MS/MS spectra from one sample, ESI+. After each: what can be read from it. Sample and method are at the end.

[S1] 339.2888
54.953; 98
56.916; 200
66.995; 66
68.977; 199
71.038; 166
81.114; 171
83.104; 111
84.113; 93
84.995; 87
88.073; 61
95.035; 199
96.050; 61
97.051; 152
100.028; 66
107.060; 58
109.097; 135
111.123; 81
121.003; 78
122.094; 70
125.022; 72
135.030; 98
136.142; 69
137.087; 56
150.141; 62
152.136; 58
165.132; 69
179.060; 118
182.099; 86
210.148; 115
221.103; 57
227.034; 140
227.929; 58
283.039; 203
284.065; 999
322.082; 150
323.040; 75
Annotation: Formula: undetermined. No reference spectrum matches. Eluted at 15.0 min.

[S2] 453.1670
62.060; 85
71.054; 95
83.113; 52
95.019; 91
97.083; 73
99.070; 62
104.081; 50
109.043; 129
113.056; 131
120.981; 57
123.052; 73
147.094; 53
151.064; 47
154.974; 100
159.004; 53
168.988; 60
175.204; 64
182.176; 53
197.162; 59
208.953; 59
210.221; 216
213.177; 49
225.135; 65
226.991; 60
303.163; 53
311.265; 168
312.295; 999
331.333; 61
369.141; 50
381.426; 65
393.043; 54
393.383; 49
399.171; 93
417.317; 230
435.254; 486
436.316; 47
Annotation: Formula: undetermined. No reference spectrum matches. Eluted at 15.1 min.

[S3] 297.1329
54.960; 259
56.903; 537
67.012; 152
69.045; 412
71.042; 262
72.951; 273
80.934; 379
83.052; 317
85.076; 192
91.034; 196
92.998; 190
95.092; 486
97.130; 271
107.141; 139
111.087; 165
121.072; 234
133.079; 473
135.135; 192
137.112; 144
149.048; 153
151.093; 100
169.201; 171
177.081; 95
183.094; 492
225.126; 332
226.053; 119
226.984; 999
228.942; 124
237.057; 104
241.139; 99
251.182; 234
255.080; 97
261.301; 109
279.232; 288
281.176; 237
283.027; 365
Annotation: Formula: undetermined. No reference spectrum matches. Eluted at 15.1 min.

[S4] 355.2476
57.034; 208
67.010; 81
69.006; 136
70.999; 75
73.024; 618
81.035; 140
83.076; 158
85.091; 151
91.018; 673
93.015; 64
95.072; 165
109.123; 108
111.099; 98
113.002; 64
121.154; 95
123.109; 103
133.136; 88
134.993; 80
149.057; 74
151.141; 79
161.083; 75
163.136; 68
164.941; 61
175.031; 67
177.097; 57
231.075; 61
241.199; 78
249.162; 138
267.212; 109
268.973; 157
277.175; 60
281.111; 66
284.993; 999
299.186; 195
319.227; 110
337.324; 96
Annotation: Tentative composition C20H35O5+. Much of the strong signal is not assigned to this ion. Eluted at 15.1 min.

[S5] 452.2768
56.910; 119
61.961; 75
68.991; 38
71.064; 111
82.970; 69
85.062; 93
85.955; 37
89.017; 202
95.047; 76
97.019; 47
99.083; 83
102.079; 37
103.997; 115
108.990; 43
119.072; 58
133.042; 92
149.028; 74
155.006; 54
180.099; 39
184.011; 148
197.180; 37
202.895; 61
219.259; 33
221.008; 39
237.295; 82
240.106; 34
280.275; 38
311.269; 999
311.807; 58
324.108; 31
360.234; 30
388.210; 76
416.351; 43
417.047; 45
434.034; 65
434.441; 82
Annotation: Tentative composition C21H43NO7P+. This scan alone may not settle the call. Eluted at 15.1 min.

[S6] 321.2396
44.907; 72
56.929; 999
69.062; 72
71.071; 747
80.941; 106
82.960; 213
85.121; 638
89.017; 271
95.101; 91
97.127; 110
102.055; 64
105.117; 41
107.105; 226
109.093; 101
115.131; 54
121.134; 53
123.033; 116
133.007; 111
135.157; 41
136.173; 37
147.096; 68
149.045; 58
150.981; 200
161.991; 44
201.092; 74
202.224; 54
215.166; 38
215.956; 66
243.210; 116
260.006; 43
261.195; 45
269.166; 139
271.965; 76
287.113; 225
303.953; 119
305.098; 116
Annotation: Formula: undetermined. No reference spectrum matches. Eluted at 15.1 min.

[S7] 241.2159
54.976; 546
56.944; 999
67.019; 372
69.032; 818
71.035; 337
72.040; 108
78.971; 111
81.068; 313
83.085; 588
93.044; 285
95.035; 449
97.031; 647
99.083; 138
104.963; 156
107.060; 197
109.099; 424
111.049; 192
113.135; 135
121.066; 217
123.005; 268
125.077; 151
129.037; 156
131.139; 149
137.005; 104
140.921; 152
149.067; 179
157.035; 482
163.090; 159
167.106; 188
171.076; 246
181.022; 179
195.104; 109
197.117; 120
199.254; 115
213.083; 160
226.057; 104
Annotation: Formula: undetermined. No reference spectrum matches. Eluted at 15.1 min.

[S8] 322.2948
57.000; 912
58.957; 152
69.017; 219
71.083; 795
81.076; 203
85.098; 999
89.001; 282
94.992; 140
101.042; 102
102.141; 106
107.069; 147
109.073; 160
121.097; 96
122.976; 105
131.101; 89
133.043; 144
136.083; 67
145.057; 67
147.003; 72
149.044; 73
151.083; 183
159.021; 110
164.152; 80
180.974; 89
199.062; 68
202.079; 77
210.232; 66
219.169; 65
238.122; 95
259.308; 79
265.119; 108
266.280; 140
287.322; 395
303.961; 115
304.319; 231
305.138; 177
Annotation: Formula: undetermined. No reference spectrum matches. Eluted at 15.1 min.

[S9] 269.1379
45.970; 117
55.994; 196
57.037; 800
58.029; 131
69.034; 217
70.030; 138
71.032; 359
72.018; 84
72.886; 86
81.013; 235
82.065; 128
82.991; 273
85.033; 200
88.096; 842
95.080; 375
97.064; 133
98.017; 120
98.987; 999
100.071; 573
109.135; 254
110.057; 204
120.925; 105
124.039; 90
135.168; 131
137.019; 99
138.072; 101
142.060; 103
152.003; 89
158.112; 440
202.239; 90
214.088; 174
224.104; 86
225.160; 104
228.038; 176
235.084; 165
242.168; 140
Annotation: Formula: undetermined. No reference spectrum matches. Eluted at 15.2 min.

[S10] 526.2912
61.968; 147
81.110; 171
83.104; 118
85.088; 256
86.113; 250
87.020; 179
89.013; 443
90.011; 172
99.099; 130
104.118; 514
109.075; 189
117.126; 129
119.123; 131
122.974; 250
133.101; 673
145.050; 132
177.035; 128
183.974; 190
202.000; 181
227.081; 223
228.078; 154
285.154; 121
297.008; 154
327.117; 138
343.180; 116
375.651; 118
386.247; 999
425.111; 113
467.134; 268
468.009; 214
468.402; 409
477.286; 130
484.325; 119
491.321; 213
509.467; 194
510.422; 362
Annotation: Formula: undetermined. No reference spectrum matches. Eluted at 15.2 min.

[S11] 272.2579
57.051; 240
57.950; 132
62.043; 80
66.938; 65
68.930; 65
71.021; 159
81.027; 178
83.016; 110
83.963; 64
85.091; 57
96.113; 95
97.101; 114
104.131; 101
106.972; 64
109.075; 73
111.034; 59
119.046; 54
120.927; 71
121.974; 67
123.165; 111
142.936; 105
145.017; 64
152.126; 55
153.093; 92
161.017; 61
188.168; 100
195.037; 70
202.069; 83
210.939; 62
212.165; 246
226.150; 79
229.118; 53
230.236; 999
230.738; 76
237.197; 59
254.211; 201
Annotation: Tentative composition C16H34NO2+. Much of the strong signal is not assigned to this ion. Eluted at 15.2 min.

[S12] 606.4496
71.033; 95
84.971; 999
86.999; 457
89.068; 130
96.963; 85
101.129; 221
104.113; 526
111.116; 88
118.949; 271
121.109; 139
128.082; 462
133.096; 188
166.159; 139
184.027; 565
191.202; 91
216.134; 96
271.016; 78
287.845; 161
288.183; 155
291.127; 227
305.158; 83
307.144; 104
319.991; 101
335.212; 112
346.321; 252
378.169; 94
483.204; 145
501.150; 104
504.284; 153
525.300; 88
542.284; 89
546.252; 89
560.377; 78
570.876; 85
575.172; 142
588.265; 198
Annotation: Formula: undetermined. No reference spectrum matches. Eluted at 15.2 min.

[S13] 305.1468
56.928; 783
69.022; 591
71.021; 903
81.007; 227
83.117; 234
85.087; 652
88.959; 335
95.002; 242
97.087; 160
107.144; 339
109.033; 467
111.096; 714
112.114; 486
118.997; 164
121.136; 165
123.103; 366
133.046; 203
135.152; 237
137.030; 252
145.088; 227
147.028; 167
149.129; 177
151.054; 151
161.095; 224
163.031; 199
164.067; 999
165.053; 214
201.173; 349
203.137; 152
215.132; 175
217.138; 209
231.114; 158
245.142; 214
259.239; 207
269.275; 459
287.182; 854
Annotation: Tentative composition C14H22N2NaO4+. Another ion of the same compound would help confirm this. Eluted at 15.2 min.

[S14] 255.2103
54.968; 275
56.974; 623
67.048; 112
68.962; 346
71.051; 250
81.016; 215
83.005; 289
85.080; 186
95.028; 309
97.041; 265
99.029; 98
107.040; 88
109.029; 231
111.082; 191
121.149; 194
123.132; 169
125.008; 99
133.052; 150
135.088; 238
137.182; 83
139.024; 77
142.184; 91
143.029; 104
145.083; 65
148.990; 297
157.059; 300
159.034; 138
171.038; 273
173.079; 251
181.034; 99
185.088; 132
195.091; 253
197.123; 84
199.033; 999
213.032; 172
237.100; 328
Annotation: Formula: undetermined. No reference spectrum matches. Eluted at 15.2 min.

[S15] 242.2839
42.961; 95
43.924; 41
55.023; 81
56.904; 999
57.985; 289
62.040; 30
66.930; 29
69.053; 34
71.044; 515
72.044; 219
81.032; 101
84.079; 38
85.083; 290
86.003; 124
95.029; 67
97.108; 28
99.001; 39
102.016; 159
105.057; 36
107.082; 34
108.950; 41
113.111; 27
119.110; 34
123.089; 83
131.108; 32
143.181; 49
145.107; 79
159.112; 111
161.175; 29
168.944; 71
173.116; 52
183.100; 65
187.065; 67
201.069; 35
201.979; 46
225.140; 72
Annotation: Tentative composition C16H36N+. Much of the strong signal is not assigned to this ion. Eluted at 15.2 min.

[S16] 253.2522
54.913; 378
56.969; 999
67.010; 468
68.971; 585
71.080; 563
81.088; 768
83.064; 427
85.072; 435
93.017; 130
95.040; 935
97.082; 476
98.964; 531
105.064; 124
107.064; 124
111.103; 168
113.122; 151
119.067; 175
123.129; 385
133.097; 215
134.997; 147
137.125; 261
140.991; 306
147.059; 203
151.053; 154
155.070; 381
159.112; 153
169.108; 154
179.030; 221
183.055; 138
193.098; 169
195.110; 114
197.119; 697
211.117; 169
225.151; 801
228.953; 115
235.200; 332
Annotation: Formula: undetermined. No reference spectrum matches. Eluted at 15.2 min.

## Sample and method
Organism or sample type: Homo sapiens
Mass spectrometer: Orbitrap Eclipse
Study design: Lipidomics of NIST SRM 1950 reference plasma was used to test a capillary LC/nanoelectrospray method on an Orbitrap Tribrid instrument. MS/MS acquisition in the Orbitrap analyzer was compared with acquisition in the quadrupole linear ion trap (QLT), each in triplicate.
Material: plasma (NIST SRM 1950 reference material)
Method: MS/MS in quadrupole linear ion trap
Title: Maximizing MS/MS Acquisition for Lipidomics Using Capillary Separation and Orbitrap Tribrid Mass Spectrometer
